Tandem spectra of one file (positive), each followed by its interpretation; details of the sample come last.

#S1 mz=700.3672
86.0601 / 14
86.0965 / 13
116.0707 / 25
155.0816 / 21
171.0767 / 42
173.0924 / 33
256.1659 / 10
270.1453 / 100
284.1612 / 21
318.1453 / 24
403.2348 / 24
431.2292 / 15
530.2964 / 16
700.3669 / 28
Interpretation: Low-mass fragments fit 173.0924 C7H13N2O3+, 171.0767 C7H11N2O3+, 155.0816 C7H11N2O2+, 116.0707 C5H10NO2+, 86.0965 C5H12N+, 86.0601 C4H8NO+. Formula candidates: C40H48F2N5O4+ 0.35; C37H49F3N5O5+ 0.14. RT = 275 s

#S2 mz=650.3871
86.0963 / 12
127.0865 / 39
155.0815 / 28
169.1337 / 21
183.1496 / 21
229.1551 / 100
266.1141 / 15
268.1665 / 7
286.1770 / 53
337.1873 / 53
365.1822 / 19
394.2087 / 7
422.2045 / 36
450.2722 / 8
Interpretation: C31H52N7O8+; most likely C31H51N7O8 as [M+H]+. No structure assigned. Class: Polypeptides. A better scan would help confirm this. RT = 281 s.
Annotated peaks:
  86.0963 = C5H12N+
  127.0865 = C6H11N2O+
  155.0815 = C7H11N2O2+
  169.1337 = C9H17N2O+
  183.1496 = C10H19N2O+
  229.1551 = C11H21N2O3+
  268.1665 = C13H22N3O3+
  365.1822 = C17H25N4O5+
  394.2087 = C18H28N5O5+
  422.2045 = C19H28N5O6+
  450.2722 = C22H36N5O5+

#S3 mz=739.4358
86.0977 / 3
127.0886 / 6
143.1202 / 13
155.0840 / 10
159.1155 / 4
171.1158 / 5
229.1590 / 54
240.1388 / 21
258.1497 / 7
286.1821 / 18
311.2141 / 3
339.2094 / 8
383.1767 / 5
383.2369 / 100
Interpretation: Ion formula probably C34H59N8O10+. This ion alone may not settle the call. RT = 280 s.
Annotated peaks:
  229.1590 = C16H21O+
  240.1388 = C16H18NO+
  258.1497 = C16H20NO2+
  339.2094 = C10H27N8O5+

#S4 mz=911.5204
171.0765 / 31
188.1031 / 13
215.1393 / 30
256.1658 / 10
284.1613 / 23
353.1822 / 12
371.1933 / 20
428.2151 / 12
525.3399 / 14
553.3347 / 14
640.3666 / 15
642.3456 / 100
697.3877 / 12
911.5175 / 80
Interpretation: Low-mass fragments fit 171.0765 C7H11N2O3+. RT = 294 s

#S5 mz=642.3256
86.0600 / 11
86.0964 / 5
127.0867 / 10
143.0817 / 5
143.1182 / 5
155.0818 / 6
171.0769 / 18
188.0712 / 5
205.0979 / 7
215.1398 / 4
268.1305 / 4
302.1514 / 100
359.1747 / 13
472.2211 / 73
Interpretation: Low-mass fragments fit 171.0769 C7H11N2O3+, 155.0818 C7H11N2O2+, 143.0817 C6H11N2O2+, 127.0867 C6H11N2O+, 86.0600 C4H8NO+. RT = 279 s

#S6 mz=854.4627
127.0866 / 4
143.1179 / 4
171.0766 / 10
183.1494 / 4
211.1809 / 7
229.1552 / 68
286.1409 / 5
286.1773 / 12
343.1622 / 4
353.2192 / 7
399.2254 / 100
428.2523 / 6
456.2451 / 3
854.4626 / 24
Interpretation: C38H64N9O13+; most likely C38H63N9O13 as [M+H]+. No structure assigned. RT = 274 s.
Annotated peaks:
  171.0766 = C7H11N2O3+
  211.1809 = C12H23N2O+
  229.1552 = C11H21N2O3+
  854.4626 = C38H64N9O13+ precursor

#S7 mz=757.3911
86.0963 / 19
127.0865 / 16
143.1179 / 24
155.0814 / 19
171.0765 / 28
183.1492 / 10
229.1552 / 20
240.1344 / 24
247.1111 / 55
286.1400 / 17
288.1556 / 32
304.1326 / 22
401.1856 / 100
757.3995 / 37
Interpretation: Low-mass fragments fit 171.0765 C7H11N2O3+, 155.0814 C7H11N2O2+, 143.1179 C7H15N2O+, 127.0865 C6H11N2O+, 86.0963 C5H12N+. Possible markers: 86.0963 (leucine or isoleucine immonium). RT = 264 s

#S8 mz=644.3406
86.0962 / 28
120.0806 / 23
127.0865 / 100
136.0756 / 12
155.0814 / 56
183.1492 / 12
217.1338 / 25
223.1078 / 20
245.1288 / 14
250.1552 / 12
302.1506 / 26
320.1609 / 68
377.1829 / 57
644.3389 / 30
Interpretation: Ion formula probably C31H46N7O8+. This ion alone may not settle the call. RT = 274 s.
Annotated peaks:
  86.0962 = C5H12N+
  120.0806 = C8H10N+
  127.0865 = C6H11N2O+
  136.0756 = C8H10NO+
  155.0814 = C7H11N2O2+
  183.1492 = C10H19N2O+
  217.1338 = C13H17N2O+
  223.1078 = C11H15N2O3+
  245.1288 = C14H17N2O2+
  250.1552 = C13H20N3O2+
  302.1506 = C16H20N3O3+
  377.1829 = C18H25N4O5+
  644.3389 = C31H46N7O8+ precursor

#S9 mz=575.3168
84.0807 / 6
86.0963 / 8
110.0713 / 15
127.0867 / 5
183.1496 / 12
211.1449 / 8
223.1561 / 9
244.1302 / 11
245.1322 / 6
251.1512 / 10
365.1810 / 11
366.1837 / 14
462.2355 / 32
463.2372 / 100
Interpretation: Low-mass fragments fit 127.0867 C6H11N2O+, 110.0713 C5H8N3+, 86.0963 C5H12N+, 84.0807 C5H10N+. Possible markers: 110.0713 (histidine immonium). RT = 267 s

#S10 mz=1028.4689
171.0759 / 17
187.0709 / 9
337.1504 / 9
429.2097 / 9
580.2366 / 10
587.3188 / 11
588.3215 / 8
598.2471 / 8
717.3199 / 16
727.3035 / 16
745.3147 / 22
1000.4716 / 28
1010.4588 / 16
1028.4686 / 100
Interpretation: Neutral losses: H2O to 1010.4588, CO to 1000.4716. Low-mass fragments fit 171.0759 C7H11N2O3+. RT = 288 s

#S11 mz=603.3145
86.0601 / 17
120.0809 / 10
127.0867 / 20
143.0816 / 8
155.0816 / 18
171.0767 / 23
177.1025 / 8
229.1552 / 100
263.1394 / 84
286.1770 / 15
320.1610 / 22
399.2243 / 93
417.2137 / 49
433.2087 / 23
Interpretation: C29H43N6O8+; most likely C29H42N6O8 as [M+H]+. No structure assigned. RT = 261 s.
Annotated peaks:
  86.0601 = C4H8NO+
  120.0809 = C8H10N+
  127.0867 = C6H11N2O+
  143.0816 = C6H11N2O2+
  155.0816 = C7H11N2O2+
  171.0767 = C7H11N2O3+
  177.1025 = C10H13N2O+
  229.1552 = C11H21N2O3+
  263.1394 = C14H19N2O3+
  286.1770 = C13H24N3O4+
  320.1610 = C16H22N3O4+
  399.2243 = C18H31N4O6+
  417.2137 = C21H29N4O5+
  433.2087 = C21H29N4O6+

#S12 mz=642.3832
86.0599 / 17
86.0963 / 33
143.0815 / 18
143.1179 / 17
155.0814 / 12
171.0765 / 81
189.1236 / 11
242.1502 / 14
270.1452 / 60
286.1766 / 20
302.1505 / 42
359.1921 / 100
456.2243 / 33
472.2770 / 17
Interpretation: C29H52N7O9+; most likely C29H51N7O9 as [M+H]+. No structure assigned. RT = 270 s.
Annotated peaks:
  86.0599 = C4H8NO+
  86.0963 = C5H12N+
  143.0815 = C6H11N2O2+
  143.1179 = C7H15N2O+
  155.0814 = C7H11N2O2+
  171.0765 = C7H11N2O3+
  189.1236 = C8H17N2O3+
  242.1502 = C11H20N3O3+
  302.1505 = C16H20N3O3+
  359.1921 = C15H27N4O6+
  456.2243 = C22H34NO9+
  472.2770 = C21H38N5O7+

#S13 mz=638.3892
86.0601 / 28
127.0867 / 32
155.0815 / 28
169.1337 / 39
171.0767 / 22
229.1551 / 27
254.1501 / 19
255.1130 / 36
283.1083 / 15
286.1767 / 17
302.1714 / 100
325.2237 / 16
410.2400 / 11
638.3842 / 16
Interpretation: Ion formula probably C30H52N7O8+. RT = 263 s.
Annotated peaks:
  86.0601 = C4H8NO+
  127.0867 = C6H11N2O+
  155.0815 = C7H11N2O2+
  169.1337 = C9H17N2O+
  171.0767 = C7H11N2O3+
  229.1551 = C11H21N2O3+
  254.1501 = C12H20N3O3+
  255.1130 = C15H15N2O2+
  283.1083 = C16H15N2O3+
  325.2237 = C16H29N4O3+
  410.2400 = C19H32N5O5+
  638.3842 = C30H52N7O8+ precursor

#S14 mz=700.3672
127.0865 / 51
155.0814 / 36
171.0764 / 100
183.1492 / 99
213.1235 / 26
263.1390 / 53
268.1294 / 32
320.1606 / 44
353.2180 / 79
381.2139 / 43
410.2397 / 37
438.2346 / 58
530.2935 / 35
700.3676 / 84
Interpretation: Low-mass fragments fit 171.0764 C7H11N2O3+, 155.0814 C7H11N2O2+, 127.0865 C6H11N2O+. Formula candidates: C40H48F2N5O4+ 0.35; C37H49F3N5O5+ 0.14. RT = 285 s

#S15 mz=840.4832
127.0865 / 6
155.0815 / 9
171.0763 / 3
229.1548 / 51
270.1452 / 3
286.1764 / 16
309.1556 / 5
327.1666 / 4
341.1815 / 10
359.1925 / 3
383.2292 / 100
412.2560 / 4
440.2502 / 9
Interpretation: Low-mass fragments fit 155.0815 C7H11N2O2+, 127.0865 C6H11N2O+. RT = 294 s

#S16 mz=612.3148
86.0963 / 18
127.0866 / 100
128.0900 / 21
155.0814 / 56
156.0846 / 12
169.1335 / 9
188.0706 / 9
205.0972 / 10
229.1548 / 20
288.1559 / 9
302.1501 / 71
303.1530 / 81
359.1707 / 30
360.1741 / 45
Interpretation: Low-mass fragments fit 169.1335 C9H17N2O+, 155.0814 C7H11N2O2+, 127.0866 C6H11N2O+, 86.0963 C5H12N+. Possible markers: 86.0963 (leucine or isoleucine immonium). RT = 271 s

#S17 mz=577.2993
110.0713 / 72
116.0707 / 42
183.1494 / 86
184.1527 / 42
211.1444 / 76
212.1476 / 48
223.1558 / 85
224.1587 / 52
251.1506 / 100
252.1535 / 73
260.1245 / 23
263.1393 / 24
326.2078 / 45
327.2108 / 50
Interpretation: C27H41N6O8+; most likely C27H40N6O8 as [M+H]+. No structure assigned. Class: Carboxylic acids and derivatives. A better scan would help confirm this. RT = 257 s.
Annotated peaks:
  110.0713 = C5H8N3+
  116.0707 = C5H10NO2+
  183.1494 = C10H19N2O+
  211.1444 = C11H19N2O2+
  223.1558 = C11H19N4O+
  251.1506 = C12H19N4O2+
  260.1245 = C10H18N3O5+
  263.1393 = C14H19N2O3+
  326.2078 = C16H28N3O4+

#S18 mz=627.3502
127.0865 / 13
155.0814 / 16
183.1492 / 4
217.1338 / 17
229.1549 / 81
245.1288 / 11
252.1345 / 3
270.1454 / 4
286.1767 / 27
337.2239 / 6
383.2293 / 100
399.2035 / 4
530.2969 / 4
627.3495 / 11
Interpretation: [M+H]+ of C32H46N6O7; probably Isoleucine, L-prolyl-phenylalanyl-prolylglycyl-prolyl-, CCC(C)C(NC(=O)C1CCCN1C(=O)CNC(=O)C1CCCN1C(=O)C(Cc1ccccc1)NC(=O)C1CCCN1)C(=O)O or a near isomer. Class: Polypeptides. RT = 290 s.
Annotated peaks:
  127.0865 = C6H11N2O+
  155.0814 = C7H11N2O2+
  217.1338 = C13H17N2O+
  229.1549 = C11H21N2O3+
  245.1288 = C14H17N2O2+
  286.1767 = C13H24N3O4+
  337.2239 = C17H29N4O3+
  383.2293 = C18H31N4O5+
  399.2035 = C21H27N4O4+
  530.2969 = C27H40N5O6+ (loss of C5H7NO)
  627.3495 = C32H47N6O7+ precursor
Ranked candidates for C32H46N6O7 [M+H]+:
  Isoleucine, L-prolyl-phenylalanyl-prolylglycyl-prolyl-, CCC(C)C(NC(=O)C1CCCN1C(=O)CNC(=O)C1CCCN1C(=O)C(Cc1ccccc1)NC(=O)C1CCCN1)C(=O)O, p=72%
  CC(C)CC(NC(=O)C1CCCN1C(=O)CNC(=O)C1CCCN1C(=O)C(Cc1ccccc1)NC(=O)C1CCCN1)C(=O)O (in silico), p=3%
  something else, p=25%

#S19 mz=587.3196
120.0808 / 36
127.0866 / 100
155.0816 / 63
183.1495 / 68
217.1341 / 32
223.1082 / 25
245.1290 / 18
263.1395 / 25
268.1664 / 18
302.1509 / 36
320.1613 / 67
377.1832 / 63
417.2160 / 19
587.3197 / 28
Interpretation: C29H43N6O7+; most likely C29H42N6O7 as [M+H]+. No structure assigned. RT = 279 s.
Annotated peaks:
  120.0808 = C8H10N+
  127.0866 = C6H11N2O+
  155.0816 = C7H11N2O2+
  183.1495 = C10H19N2O+
  217.1341 = C13H17N2O+
  223.1082 = C11H15N2O3+
  245.1290 = C14H17N2O2+
  263.1395 = C14H19N2O3+
  268.1664 = C13H22N3O3+
  302.1509 = C16H20N3O3+
  320.1613 = C16H22N3O4+
  377.1832 = C18H25N4O5+
  417.2160 = C26H29N2O3+
  587.3197 = C29H43N6O7+ precursor

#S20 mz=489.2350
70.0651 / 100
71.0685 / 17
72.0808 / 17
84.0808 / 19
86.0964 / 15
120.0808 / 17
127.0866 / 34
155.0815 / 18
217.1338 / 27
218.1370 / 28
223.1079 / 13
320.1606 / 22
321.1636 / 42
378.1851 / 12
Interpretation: [M+H]+ of C24H32N4O7; best candidate, uncertain: Cepaciachelin, NCCCCNC(=O)C(CCCCNC(=O)c1cccc(O)c1O)NC(=O)c1cccc(O)c1O. A better scan would help confirm this. RT = 262 s.
Annotated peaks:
  70.0651 = C4H8N+
  72.0808 = C4H10N+
  84.0808 = C5H10N+
  86.0964 = C5H12N+
  120.0808 = C8H10N+
  127.0866 = C6H11N2O+
  155.0815 = C7H11N2O2+
  217.1338 = C13H17N2O+
  223.1079 = C11H15N2O3+
  320.1606 = C16H22N3O4+
Ranked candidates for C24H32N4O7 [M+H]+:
  Cepaciachelin, NCCCCNC(=O)C(CCCCNC(=O)c1cccc(O)c1O)NC(=O)c1cccc(O)c1O, p=67%
  something else, p=33%

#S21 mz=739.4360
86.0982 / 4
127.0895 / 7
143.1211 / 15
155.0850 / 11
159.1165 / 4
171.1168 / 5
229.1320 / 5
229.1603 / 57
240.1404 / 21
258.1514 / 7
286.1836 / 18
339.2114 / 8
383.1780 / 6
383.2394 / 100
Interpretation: Ion formula probably C34H59N8O10+. This ion alone may not settle the call. RT = 270 s.
Annotated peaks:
  155.0850 = C12H11+
  159.1165 = C12H15+
  171.1168 = C13H15+
  286.1836 = C7H24N7O5+

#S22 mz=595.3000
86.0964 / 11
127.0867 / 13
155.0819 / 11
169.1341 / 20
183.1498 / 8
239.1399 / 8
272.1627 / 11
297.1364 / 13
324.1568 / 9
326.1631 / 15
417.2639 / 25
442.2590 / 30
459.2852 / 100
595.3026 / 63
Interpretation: Low-mass fragments fit 169.1341 C9H17N2O+, 155.0819 C7H11N2O2+, 127.0867 C6H11N2O+, 86.0964 C5H12N+. Formula candidates: C31H44N2NaO8+ 0.24. RT = 270 s

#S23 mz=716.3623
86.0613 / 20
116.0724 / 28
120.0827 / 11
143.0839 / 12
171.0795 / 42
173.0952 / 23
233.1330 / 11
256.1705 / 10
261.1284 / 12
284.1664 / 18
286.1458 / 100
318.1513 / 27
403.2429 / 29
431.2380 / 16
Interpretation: C34H50N7O10+; most likely C34H49N7O10 as [M+H]+. No structure assigned. RT = 257 s.
Annotated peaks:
  171.0795 = C10H9N3+•
  233.1330 = C18H17+
  256.1705 = C17H22NO+
  261.1284 = C19H17O+
  286.1458 = C20H18N2+•

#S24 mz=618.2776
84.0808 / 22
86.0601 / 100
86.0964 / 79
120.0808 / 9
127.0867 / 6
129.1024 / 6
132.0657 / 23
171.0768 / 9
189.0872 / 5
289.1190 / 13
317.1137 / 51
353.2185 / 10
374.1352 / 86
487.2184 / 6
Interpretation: Low-mass fragments fit 171.0768 C7H11N2O3+, 132.0657 C5H10NO3+, 129.1024 C6H13N2O+, 127.0867 C6H11N2O+, 120.0808 C8H10N+, 86.0964 C5H12N+, 86.0601 C4H8NO+, 84.0808 C5H10N+. Possible markers: 86.0964 (leucine or isoleucine immonium), 84.0808 (lysine or pipecolate immonium). RT = 285 s

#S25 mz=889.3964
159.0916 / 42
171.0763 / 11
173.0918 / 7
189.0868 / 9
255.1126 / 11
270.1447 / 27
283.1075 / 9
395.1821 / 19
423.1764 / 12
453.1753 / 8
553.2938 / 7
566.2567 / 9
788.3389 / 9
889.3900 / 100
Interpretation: Low-mass fragments fit 173.0918 C7H13N2O3+, 171.0763 C7H11N2O3+, 159.0916 C10H11N2+. Possible markers: 159.0916 (tryptophan immonium). RT = 277 s

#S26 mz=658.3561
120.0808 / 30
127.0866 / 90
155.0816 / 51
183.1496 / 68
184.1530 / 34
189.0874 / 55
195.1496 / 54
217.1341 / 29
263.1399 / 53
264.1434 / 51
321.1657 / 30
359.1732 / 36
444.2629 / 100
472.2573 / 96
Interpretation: C32H48N7O8+; most likely C32H47N7O8 as [M+H]+. No structure assigned. Class: Polypeptides. A better scan would help confirm this. RT = 289 s.
Annotated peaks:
  120.0808 = C8H10N+
  127.0866 = C6H11N2O+
  155.0816 = C7H11N2O2+
  183.1496 = C10H19N2O+
  189.0874 = C7H13N2O4+
  195.1496 = C11H19N2O+
  217.1341 = C13H17N2O+
  263.1399 = C14H19N2O3+
  264.1434 = C11H22NO6+
  321.1657 = C13H25N2O7+

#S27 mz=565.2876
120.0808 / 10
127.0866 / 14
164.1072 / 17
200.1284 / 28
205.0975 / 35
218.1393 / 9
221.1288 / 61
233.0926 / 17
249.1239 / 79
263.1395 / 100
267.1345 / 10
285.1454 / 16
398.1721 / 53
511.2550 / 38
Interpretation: Neutral losses: 3 H2O to 511.2550. Low-mass fragments fit 164.1072 C10H14NO+, 127.0866 C6H11N2O+, 120.0808 C8H10N+. Formula candidates: C27H41N4O9+ 0.14. RT = 272 s

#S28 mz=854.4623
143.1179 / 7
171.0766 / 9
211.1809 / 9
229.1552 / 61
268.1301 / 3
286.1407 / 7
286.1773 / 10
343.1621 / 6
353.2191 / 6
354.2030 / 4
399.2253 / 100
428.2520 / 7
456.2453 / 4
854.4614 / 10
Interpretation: C38H64N9O13+; most likely C38H63N9O13 as [M+H]+. No structure assigned. RT = 292 s.
Annotated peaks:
  143.1179 = C7H15N2O+
  171.0766 = C7H11N2O3+
  211.1809 = C12H23N2O+
  229.1552 = C11H21N2O3+
  854.4614 = C38H64N9O13+ precursor

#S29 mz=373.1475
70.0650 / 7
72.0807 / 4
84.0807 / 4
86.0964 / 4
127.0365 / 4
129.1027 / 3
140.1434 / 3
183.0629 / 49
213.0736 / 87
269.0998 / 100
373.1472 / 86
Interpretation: Ion formula probably C15H26NaO9+. RT = 265 s.
Annotated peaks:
  183.0629 = C7H12NaO4+
  213.0736 = C8H14NaO5+
  269.0998 = C11H18NaO6+
  373.1472 = C15H26NaO9+ precursor
Ranked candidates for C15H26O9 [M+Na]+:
  CC(O)CC(=O)OC(C)CC(=O)OC(C)CC(=O)OCC(O)CO, p=8%
  2,3-bis(3-hydroxybutanoyloxy)propyl 3-hydroxybutanoate, CC(O)CC(=O)OCC(COC(=O)CC(C)O)OC(=O)CC(C)O, p=5%
  something else, p=87%

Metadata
Source: Burkholderia
MS platform: Orbitrap ID-X
Sample: method: Orbitrap ID-X LC-MS/MS; extract: butanol; medium: 2S4G
Data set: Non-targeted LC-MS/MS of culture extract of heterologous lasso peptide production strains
